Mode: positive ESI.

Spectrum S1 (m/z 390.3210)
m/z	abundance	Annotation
81.0700	21	C6H9+
83.0856	12	C6H11+
85.1012	5	C6H13+
95.0855	22	C7H11+
97.1012	14	C7H13+
109.1011	14	C8H13+
111.1169	6	C8H15+
121.1011	5	C9H13+
123.1168	9	C9H15+
133.1010	5	C10H13+
137.1326	6	C10H17+
141.1274	8	C9H17O+
147.1168	5	C11H15+
155.1430	13	C10H19O+
245.2262	13	C18H29+
253.2527	6	C17H33O+
263.2367	13	C18H31O+
281.2471	6	C18H33O2+
299.2577	18	C18H35O3+ (loss of C3H9NO2)
355.2844	100	C21H39O4+ (loss of H2O + NH3)
Assignment: Likely the lipid MG 18:1;O (C21H40O5, [M+NH4]+). Elutes at 5.5 min.

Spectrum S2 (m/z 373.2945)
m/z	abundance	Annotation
81.0700	53	C6H9+
83.0856	31	C6H11+
85.1012	19	C6H13+
93.0698	10	C7H9+
95.0855	64	C7H11+
97.1012	32	C7H13+
107.0855	9	C8H11+
109.1012	32	C8H13+
111.1168	14	C8H15+
119.0855	10	C9H11+
121.1012	16	C9H13+
123.1168	19	C9H15+
133.1010	11	C10H13+
135.1166	9	C10H15+
137.1323	16	C10H17+
147.1169	11	C11H15+
149.1324	13	C11H17+
155.1430	39	C10H19O+
161.1325	13	C12H17+
163.1480	11	C12H19+
175.1481	12	C13H19+
245.2263	34	C18H29+
253.2526	9	C17H33O+
263.2367	37	C18H31O+
281.2473	10	C18H33O2+ (loss of C3H8O3)
299.2575	16	C18H35O3+ (loss of C3H6O2)
337.2733	9	C21H37O3+ (loss of 2 H2O)
355.2843	100	C21H39O4+ (loss of H2O)
Assignment: A weak lead: MG 18:1;O, C21H40O5, [M+H]+. Elutes at 5.5 min.

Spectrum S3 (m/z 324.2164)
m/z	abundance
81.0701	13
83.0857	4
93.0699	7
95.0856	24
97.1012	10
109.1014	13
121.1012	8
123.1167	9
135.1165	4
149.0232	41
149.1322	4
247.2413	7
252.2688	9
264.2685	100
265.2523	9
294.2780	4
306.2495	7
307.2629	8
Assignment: Best ion formula, uncertain: C18H30NO4+. Elutes at 5.5 min.

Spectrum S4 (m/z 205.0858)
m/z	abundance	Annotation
113.9637	22
131.9741	11
149.0234	100	C8H5O3+ (piece *C(=O)c1ccccc1C(=O)O)
163.0751	13	C10H11O2+ (loss of C2H2O)
Assignment: Likely Monobutyl phthalate, CCCCOC(=O)c1ccccc1C(=O)O (C12H14O4, [M+H-H2O]+). Elutes at 5.5 min.
Possible structures for C12H14O4 [M+H-H2O]+ (probability): Monobutyl phthalate, CCCCOC(=O)c1ccccc1C(=O)O (72%); not listed (28%)

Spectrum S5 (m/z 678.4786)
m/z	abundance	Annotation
85.1014	18	C6H13+
87.0442	19	C4H7O2+
89.0598	100	C4H9O2+
121.0648	15	C8H9O+
131.0703	4	C6H11O3+
133.0860	50	C6H13O3+
135.0803	9	C9H11O+
147.0802	10	C10H11O+
149.0962	11	C10H13O+
163.1114	5	C11H15O+
165.0913	9	C10H13O2+
177.1123	14	C8H17O4+
247.2050	20	C17H27O+
291.2316	29	C19H31O2+
661.4504	8	C35H65O11+ (loss of NH3)
Assignment: [M+NH4]+ of C35H64O11; a weak lead is CCCCCCCCCc1ccc(OCCOCCOCCOCCOCCOCCOCCOCCOCCOCCO)cc1 or something close to it. Elutes at 5.6 min.
Possible structures for C35H64O11 [M+NH4]+ (probability): CCCCCCCCCc1ccc(OCCOCCOCCOCCOCCOCCOCCOCCOCCOCCO)cc1 (18%); CCCCCCC(C)(C)c1ccc(OCCOCCOCCOCCOCCOCCOCCOCCOCCOCCO)cc1 (14%); CC(C)CC(C)CC(C)c1ccc(OCCOCCOCCOCCOCCOCCOCCOCCOCCOCCO)cc1 (6%); not listed (62%)

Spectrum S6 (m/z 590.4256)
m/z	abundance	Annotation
85.1013	23	C6H13+
87.0441	14	C4H7O2+
89.0597	100
119.0855	9	C9H11+
121.0647	31	C8H9O+
131.0704	6	C6H11O3+
133.0859	76
135.0804	5	C9H11O+
147.0804	13	C10H11O+
149.0963	5	C10H13O+
163.1116	5	C11H15O+
165.0911	22	C10H13O2+
177.1123	21
191.1067	4	C12H15O2+
209.1173	8	C12H17O3+
247.2055	31	C17H27O+
291.2314	43	C19H31O2+
335.2575	7
447.2584	10	C22H39O9+
573.3992	16	C31H57O9+ (loss of NH3)
590.4263	5	C31H60NO9+ precursor
Assignment: [M+NH4]+ of C31H56O9; a weak lead is CCCCCCCCCc1ccc(OCCOCCOCCOCCOCCOCCOCCOCCO)cc1 or something close to it. Elutes at 5.6 min.
Possible structures for C31H56O9 [M+NH4]+ (probability): CCCCCCCCCc1ccc(OCCOCCOCCOCCOCCOCCOCCOCCO)cc1 (30%); CCCCCCC(C)(C)c1ccc(OCCOCCOCCOCCOCCOCCOCCOCCO)cc1 (20%); not listed (50%)

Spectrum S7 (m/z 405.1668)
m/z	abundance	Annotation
83.0493	27	C5H7O+
133.0648	100	C9H9O+
233.1172	44	C14H17O3+
405.1672	43	C23H26NaO5+ precursor
Assignment: Best ion formula, uncertain: C23H26NaO5+. A better scan would help confirm this. Elutes at 5.6 min.
Possible structures for C23H26O5 [M+Na]+ (probability): COc1ccc(C2CC(=O)c3c(OC)cc(OC)c(CC=C(C)C)c3O2)cc1 (13%); not listed (87%)

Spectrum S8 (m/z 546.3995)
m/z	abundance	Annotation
85.1013	21	C6H13+
87.0442	11	C4H7O2+
89.0598	100
93.0699	5	C7H9+
121.0648	38	C8H9O+
133.0859	72
147.0805	15	C10H11O+
149.0960	6	C10H13O+
163.1120	5	C11H15O+
165.0911	29	C10H13O2+
177.1122	22
191.1069	5	C12H15O2+
209.1173	13	C12H17O3+
247.2057	27	C17H27O+
291.2315	37	C19H31O2+
335.2576	8
403.2329	21	C20H35O8+
529.3734	22	C29H53O8+ (loss of NH3)
Assignment: [M+NH4]+ of C29H52O8; a weak lead is CCCCCCCCCc1ccc(OCCOCCOCCOCCOCCOCCOCCO)cc1 or something close to it. Class: Benzene and substituted derivatives. Elutes at 5.6 min.
Possible structures for C29H52O8 [M+NH4]+ (probability): CCCCCCCCCc1ccc(OCCOCCOCCOCCOCCOCCOCCO)cc1 (22%); CCCCCCC(C)(C)c1ccc(OCCOCCOCCOCCOCCOCCOCCO)cc1 (18%); not listed (60%)

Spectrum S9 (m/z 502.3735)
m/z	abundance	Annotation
85.1012	19	C6H13+
87.0440	8	C4H7O2+
89.0597	100
93.0699	8	C7H9+
119.0854	8	C9H11+
121.0647	54	C8H9O+
133.0859	71
135.0805	4	C9H11O+
147.0802	12	C10H11O+
149.0963	6	C10H13O+
163.1118	6	C11H15O+
165.0910	48	C10H13O2+
177.1121	19
209.1172	17	C12H17O3+
247.2057	27	C17H27O+
271.1534	6	C14H23O5+
291.2315	40
335.2568	5
359.2065	50	C18H31O7+
485.3463	30	C27H49O7+ (loss of NH3)
Assignment: [M+NH4]+ of C27H48O7; a weak lead is CCCCCCCCCc1ccc(OCCOCCOCCOCCOCCOCCO)cc1 or something close to it. Elutes at 5.6 min.
Possible structures for C27H48O7 [M+NH4]+ (probability): CCCCCCC(C)(C)c1ccc(OCCOCCOCCOCCOCCOCCO)cc1 (21%); CCCCCCCCCc1ccc(OCCOCCOCCOCCOCCOCCO)cc1 (14%); not listed (65%)

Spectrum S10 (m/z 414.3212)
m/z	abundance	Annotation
85.1012	12	C6H13+
89.0597	30
93.0698	5	C7H9+
97.0648	34	C6H9O+
119.0855	27	C9H11+
121.0647	41	C8H9O+
133.0647	100	C9H9O+
133.0857	15
165.0910	31	C10H13O2+
209.1171	8	C12H17O3+
247.1327	42
247.2047	4
271.1537	66	C14H23O5+
291.2316	4
397.2948	5	C23H41O5+ (loss of NH3)
Assignment: C23H44NO5+; most likely C23H40O5 as [M+NH4]+. No structure assigned. Elutes at 5.6 min.
Possible structures for C23H40O5 [M+NH4]+ (probability): nonoxynol 4, CCCCCCCCCc1ccc(OCCOCCOCCOCCO)cc1 (28%); CCCCCCC(C)(C)c1ccc(OCCOCCOCCOCCO)cc1 (24%); not listed (48%)

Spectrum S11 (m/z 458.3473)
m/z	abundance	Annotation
85.1013	23	C6H13+
89.0598	100
91.0543	5	C7H7+
93.0697	10	C7H9+
119.0855	49	C9H11+
121.0648	79	C8H9O+
133.0647	5	C9H9O+
133.0859	76
135.0803	8	C9H11O+
147.0803	19	C10H11O+
149.0958	10	C10H13O+
163.1116	8	C11H15O+
165.0910	54	C10H13O2+
177.1124	11
209.1171	26	C12H17O3+
227.1277	8	C12H19O4+
247.2056	20	C17H27O+
271.1543	5	C14H23O5+
291.2314	33
315.1799	99	C16H27O6+
441.3211	30	C25H45O6+ (loss of NH3)
Assignment: [M+NH4]+ of C25H44O6; a weak lead is CCCCCCCCCc1ccc(OCCOCCOCCOCCOCCO)cc1 or something close to it. Elutes at 5.7 min.
Possible structures for C25H44O6 [M+NH4]+ (probability): CCCCCCC(C)(C)c1ccc(OCCOCCOCCOCCOCCO)cc1 (28%); CCCCCCCCCc1ccc(OCCOCCOCCOCCOCCO)cc1 (14%); not listed (58%)

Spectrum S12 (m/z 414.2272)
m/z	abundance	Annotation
79.0543	5	C6H7+
89.0597	11
97.0648	31	C6H9O+
105.0698	13	C8H9+
119.0855	42	C9H11+
121.0648	15	C8H9O+
133.0647	100	C9H9O+
133.0854	6
165.0909	9	C10H13O2+
221.0124	6
247.1328	46	C15H19O3+
271.1538	22	C14H23O5+
Assignment: C24H32NO5+; most likely C24H28O5 as [M+NH4]+. No structure assigned. Elutes at 5.7 min.

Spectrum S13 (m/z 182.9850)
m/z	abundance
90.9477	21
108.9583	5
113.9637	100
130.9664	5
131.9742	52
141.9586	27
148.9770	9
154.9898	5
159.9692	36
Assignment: Likely inorganic or metal-containing ion. Elutes at 5.7 min.

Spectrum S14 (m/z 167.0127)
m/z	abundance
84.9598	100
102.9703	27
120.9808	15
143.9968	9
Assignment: Likely inorganic or metal-containing ion. Elutes at 5.7 min.

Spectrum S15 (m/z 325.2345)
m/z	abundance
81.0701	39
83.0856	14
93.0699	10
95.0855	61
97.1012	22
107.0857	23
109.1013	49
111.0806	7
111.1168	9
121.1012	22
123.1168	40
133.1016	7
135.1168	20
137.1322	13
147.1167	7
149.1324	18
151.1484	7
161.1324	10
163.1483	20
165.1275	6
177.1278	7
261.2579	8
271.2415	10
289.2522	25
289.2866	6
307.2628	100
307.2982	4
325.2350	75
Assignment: By mass alone: 123.1168 C9H15+, 121.1012 C9H13+, 111.1168 C8H15+, 111.0806 C7H11O+, 109.1013 C8H13+, 107.0857 C8H11+, 97.1012 C7H13+, 95.0855 C7H11+, 93.0699 C7H9+, 83.0856 C6H11+, 81.0701 C6H9+. Elutes at 5.7 min.

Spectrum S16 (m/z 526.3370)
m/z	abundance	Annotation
81.0701	4	C6H9+
83.0494	28	C5H7O+
85.1013	6	C6H13+
89.0598	28
107.0493	6	C7H7O+
119.0857	4	C9H11+
133.0861	17
149.0597	13	C9H9O2+
163.1118	22	C11H15O+
177.1120	5
219.1747	22	C15H23O+
231.1228	100	C11H19O5+
255.2312	6	C16H31O2+
312.2884	16	C19H38NO2+
323.1489	68	C17H23O6+
341.3051	9	C21H41O3+
379.1707	39
379.2193	23
435.2359	21
Assignment: Best ion formula, uncertain: C28H48NO8+. Elutes at 5.7 min.

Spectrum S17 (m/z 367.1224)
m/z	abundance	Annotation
81.0701	15	C6H9+
83.0856	14	C6H11+
91.0541	7	C7H7+
93.0702	6	C7H9+
95.0857	27	C7H11+
97.0649	4	C6H9O+
97.1010	5	C7H13+
105.0696	4	C8H9+
107.0855	7	C8H11+
109.1011	22	C8H13+
121.1011	14	C9H13+
123.1170	17	C9H15+
133.1018	5	C10H13+
135.1169	7	C10H15+
137.1320	6	C10H17+
147.1167	5	C11H15+
153.0462	15	C9H10Cl+
159.1168	5	C12H15+
174.9706	4	C7H5Cl2O+
177.1637	5	C13H21+
217.0182	100	C10H11Cl2O+
219.1168	46	C17H15+
313.2845	4
331.2627	15
331.2996	5
349.2744	17
Assignment: Best ion formula, uncertain: C20H25Cl2O2+. Elutes at 5.7 min.

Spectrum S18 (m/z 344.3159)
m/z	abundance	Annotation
81.0701	42	C6H9+
83.0857	12	C6H11+
88.0761	13	C4H10NO+
95.0856	45	C7H11+
97.1015	22	C7H13+
105.0334	17
106.0862	18	C4H12NO2+
109.1012	19	C8H13+
116.0707	56	C5H10NO2+
116.1046	10
130.0867	13	C6H12NO2+
164.0795	12
266.2845	18	C18H36N+ (loss of C2H6O3)
284.2932	18
326.3048	100	C20H40NO2+ (loss of H2O)
331.6522	12
Assignment: Likely the lipid Cer 20:0;O2 (C20H41NO3, [M+H]+). Elutes at 5.7 min.

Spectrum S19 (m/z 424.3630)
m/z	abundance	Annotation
89.0598	100
133.0859	77
151.0964	7	C6H15O4+
177.1123	12
195.1223	5	C8H19O5+
239.1490	87	C10H23O6+
Assignment: [M+NH4]+ of C22H46O6; probably Laureth-5, CCCCCCCCCCCCOCCOCCOCCOCCOCCO or a near isomer. Elutes at 5.7 min.
Possible structures for C22H46O6 [M+NH4]+ (probability): Laureth-5, CCCCCCCCCCCCOCCOCCOCCOCCOCCO (49%); CCCCCCCCCCC(C)OCCOCCOCCOCCOCCO (17%); CCCCCCCCCC(CC)OCCOCCOCCOCCOCCO (9%); CCCCCCCC(CCCC)OCCOCCOCCOCCOCCO (4%); not listed (21%)

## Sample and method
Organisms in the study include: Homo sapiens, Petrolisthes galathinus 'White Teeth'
MS platform: Q Exactive
Preparation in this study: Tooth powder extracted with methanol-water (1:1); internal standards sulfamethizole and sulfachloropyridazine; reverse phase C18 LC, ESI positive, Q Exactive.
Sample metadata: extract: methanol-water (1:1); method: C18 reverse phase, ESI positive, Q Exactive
Title: phase2 1000 teeth
Keywords: Teeth, Stains
MassIVE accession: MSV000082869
